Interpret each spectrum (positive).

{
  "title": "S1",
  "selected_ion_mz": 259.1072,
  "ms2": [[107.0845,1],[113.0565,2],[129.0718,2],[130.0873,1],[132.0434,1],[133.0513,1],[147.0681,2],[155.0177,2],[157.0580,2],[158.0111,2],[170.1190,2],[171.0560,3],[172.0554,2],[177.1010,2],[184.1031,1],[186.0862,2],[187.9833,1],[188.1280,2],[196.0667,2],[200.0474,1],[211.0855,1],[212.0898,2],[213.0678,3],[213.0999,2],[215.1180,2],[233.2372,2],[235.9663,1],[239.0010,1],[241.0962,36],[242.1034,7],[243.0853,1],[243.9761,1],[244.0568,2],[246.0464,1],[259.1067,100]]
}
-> Likely formula C14H14N2O3 ([M+H]+, ion C14H15N2O3+). It comes off at 128 s.
Peak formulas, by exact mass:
  259.1067 = precursor
  242.1034 = C14H14N2O2+•
  241.0962 = C14H13N2O2+ (loss of H2O)
  215.1180 = C13H15N2O+ (loss of CO2)
  177.1010 = C10H13N2O+ (loss of C4H2O2)

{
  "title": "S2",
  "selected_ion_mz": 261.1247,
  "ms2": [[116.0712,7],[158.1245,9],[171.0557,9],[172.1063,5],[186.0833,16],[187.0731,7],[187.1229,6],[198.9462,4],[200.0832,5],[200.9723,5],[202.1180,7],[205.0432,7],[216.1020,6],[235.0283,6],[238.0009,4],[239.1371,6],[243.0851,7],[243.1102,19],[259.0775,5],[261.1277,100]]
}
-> Losses from the precursor: CH3NO to 216.1020, C2H2O3 to 187.1229. Formula: undetermined. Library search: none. It comes off at 142 s.

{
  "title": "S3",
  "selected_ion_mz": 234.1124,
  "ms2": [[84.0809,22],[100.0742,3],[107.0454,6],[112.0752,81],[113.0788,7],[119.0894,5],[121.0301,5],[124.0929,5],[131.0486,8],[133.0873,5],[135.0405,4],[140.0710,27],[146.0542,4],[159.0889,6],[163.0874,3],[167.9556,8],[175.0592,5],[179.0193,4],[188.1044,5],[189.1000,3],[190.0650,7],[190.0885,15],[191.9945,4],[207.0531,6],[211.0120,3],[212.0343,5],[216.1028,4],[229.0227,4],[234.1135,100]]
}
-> Formula candidates: C13H16NO3+ (43% of fragment height). If right, neutral C13H15NO3, [M+H]+. Under C13H16NO3+: peaks explained: 140.0710 C7H10NO2+, 131.0486 C9H7O+, 112.0752 C6H10NO+, 84.0809 C5H10N+. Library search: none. It comes off at 179 s.

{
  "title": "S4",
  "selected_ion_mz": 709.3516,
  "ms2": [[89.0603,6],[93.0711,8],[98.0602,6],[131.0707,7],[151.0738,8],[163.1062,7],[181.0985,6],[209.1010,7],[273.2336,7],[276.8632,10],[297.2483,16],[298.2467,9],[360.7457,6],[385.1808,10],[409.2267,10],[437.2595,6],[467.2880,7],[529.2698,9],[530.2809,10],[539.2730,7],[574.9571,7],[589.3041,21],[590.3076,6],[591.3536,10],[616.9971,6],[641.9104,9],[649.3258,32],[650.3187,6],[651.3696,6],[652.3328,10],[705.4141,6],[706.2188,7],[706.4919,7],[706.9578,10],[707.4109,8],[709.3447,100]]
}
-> Losses from the precursor: C2H4O2 to 649.3258. Fragments with one fitting formula: 163.1062 C6H15N2O3+, 131.0707 C6H11O3+, 98.0602 C5H8NO+, 89.0603 C4H9O2+. Often a marker: 89.0603 (polyethylene glycol unit); isomers are possible. Formula: undetermined. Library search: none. It comes off at 361 s.

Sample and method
Source: Homo sapiens
Acquired on: maXis impact HD
Preparation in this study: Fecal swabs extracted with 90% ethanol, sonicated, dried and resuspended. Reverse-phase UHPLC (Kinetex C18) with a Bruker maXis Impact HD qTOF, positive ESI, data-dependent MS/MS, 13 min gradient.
Material: stool (fecal swab)
Extract: 90% ethanol-water
Method: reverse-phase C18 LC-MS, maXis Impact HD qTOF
Dataset: American Gut Phase 1 - Metabolomics
Accession: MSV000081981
